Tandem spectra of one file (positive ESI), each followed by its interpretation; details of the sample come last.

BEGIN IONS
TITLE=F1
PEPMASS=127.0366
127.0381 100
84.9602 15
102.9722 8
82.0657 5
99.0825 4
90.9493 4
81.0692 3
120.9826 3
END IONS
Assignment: Reads as inorganic or metal-containing ion. Elutes at 78 s.

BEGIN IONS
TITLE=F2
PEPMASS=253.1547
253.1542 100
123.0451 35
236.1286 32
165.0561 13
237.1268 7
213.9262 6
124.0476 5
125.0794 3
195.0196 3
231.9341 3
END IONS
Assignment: C13H21N2O3+; most likely C13H20N2O3 as [M+H]+. No structure assigned. A better scan would help confirm this. Elutes at 32 s.
Fragment ions: 123.0451: C7H7O2+; 236.1286: C13H18NO3+; 253.1542: precursor
Possible structures for C13H20N2O3 [M+H]+ (probability): N-(4-aminobutyl)-3-(3,4-dihydroxyphenyl)propanimidic acid, NCCCCNC(=O)CCc1ccc(O)c(O)c1, p=15%; N-(4-aminobutyl)-3,5-dimethoxybenzamide, COc1cc(OC)cc(C(=O)NCCCCN)c1, p=4%; none of these, p=81%

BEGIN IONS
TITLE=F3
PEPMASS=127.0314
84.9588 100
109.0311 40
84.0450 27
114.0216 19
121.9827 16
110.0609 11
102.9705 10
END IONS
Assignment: Reads as inorganic or metal-containing ion. Elutes at 89 s.

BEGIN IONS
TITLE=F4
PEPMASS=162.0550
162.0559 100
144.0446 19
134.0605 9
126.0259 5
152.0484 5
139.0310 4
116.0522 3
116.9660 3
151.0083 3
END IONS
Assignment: Tentative composition C9H8NO2+. A better scan would help confirm this. Elutes at 95 s.
Fragment ions: 134.0605: C8H8NO+; 144.0446: C9H6NO+; 162.0559: precursor
Possible structures for C9H7NO2 [M+H]+ (probability): 2,8-Quinolinediol, O=c1ccc2cccc(O)c2[nH]1, p=8%; Quinoline-4,8-diol, Oc1ccnc2c(O)cccc12, p=4%; none of these, p=88%

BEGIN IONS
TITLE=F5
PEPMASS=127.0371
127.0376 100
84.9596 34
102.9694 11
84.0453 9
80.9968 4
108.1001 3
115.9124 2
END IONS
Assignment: Reads as inorganic or metal-containing ion. Elutes at 54 s.

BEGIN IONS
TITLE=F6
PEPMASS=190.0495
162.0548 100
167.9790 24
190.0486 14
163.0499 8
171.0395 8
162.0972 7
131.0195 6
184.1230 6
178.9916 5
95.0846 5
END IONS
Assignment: [M+H]+ of C10H7NO3; best candidate, uncertain: Kynurenic acid, O=C(O)c1cc(=O)c2ccccc2[nH]1. Class: Quinolines and derivatives. A better scan would help confirm this. Elutes at 97 s.
Fragment ions: 162.0548: C9H8NO2+; 190.0486: precursor
Possible structures for C10H7NO3 [M+H]+ (probability): Kynurenic acid, O=C(O)c1cc(=O)c2ccccc2[nH]1, p=51%; 8-hydroxy-2-quinolinecarboxylic acid, O=C(O)c1ccc2cccc(O)c2n1, p=5%; none of these, p=44%

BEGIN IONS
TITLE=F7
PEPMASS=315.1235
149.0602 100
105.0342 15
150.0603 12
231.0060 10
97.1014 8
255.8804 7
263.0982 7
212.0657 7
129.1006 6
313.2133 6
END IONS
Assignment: C18H19O5+; most likely C18H18O5 as [M+H]+. No structure assigned. A better scan would help confirm this. Elutes at 41 s.
Fragment ions: 97.1014: C7H13+; 105.0342: C7H5O+; 149.0602: C9H9O2+
Possible structures for C18H18O5 [M+H]+ (probability): Diethylene glycol dibenzoate, O=C(OCCOCCOC(=O)c1ccccc1)c1ccccc1, p=40%; none of these, p=60%

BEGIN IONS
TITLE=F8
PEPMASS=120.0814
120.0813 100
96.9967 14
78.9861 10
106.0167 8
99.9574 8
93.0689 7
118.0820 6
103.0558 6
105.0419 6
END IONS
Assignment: Composition C8H10N+; not identified further. A better scan would help confirm this. Elutes at 33 s.

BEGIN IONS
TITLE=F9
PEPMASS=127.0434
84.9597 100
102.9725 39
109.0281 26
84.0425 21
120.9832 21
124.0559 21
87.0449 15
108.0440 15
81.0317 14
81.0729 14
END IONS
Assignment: Probably not a sample metabolite as such: calcium adduct ion, CaC5H11O+. Elutes at 70 s.

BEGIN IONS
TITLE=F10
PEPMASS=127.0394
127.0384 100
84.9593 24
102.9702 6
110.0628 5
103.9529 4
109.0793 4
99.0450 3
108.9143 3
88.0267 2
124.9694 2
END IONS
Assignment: Reads as inorganic or metal-containing ion. Elutes at 35 s.

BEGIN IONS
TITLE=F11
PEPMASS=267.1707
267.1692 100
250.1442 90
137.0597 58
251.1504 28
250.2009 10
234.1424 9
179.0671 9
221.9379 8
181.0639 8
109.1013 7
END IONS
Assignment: C14H23N2O3+; most likely C14H22N2O3 as [M+H]+. No structure assigned. Elutes at 63 s.
Fragment ions: 109.1013: C8H13+; 137.0597: C8H9O2+; 250.1442: C14H20NO3+; 267.1692: precursor
Possible structures for C14H22N2O3 [M+H]+ (probability): COc1cc(CCC(=O)NCCCCN)ccc1O, p=14%; none of these, p=86%

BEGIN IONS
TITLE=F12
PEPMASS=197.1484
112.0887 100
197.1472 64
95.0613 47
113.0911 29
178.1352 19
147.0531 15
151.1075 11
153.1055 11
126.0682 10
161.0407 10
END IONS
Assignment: Losses from the precursor: C2H6O to 151.1075. Elutes at 47 s.

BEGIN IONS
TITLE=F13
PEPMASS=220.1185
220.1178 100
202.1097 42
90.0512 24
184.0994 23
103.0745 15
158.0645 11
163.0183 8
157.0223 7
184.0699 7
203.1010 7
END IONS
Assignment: Composition C9H18NO5+; not identified further. Elutes at 36 s.

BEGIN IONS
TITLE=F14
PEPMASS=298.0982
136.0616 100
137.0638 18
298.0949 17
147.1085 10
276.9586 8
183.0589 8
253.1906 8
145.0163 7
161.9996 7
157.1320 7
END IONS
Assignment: Tentative composition C11H16N5O3S+. Elutes at 66 s.
Fragment ions: 136.0616: C5H6N5+; 183.0589: C8H11N2OS+; 298.0949: precursor
Possible structures for C11H15N5O3S [M+H]+ (probability): CSC1C(O)C(CO)OC1n1cnc2c(N)ncnc21, p=4%; CC1(n2cnc3c(N)ncnc32)OC(CO)C(O)C1S, p=4%; 5'-methylthioadenosine, CSCC1OC(n2cnc3c(N)ncnc32)C(O)C1O, p=3%; none of these, p=89%

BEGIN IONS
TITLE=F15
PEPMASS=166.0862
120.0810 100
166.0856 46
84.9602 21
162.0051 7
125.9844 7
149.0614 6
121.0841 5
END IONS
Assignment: [M+H]+ of C9H11NO2, probably Phenylalanine, NC(Cc1ccccc1)C(=O)O. A better scan would help confirm this. Elutes at 32 s.
Fragment ions: 120.0810: C8H10N+ phenylalanine immonium; 166.0856: precursor
Possible structures for C9H11NO2 [M+H]+ (probability): Phenylalanine, NC(Cc1ccccc1)C(=O)O, p=81%; none of these, p=19%

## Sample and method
Sample origin: Homo sapiens
Acquired on: impact
Study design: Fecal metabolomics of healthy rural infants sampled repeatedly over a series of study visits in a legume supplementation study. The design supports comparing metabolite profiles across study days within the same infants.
Time: day 12
Clinical group: healthy
Extract: ethanol-water (9:1)
Material: feces
Method: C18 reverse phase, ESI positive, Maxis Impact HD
Data set: Malawi Legume Study
Tags: Stool, metabolomics
MassIVE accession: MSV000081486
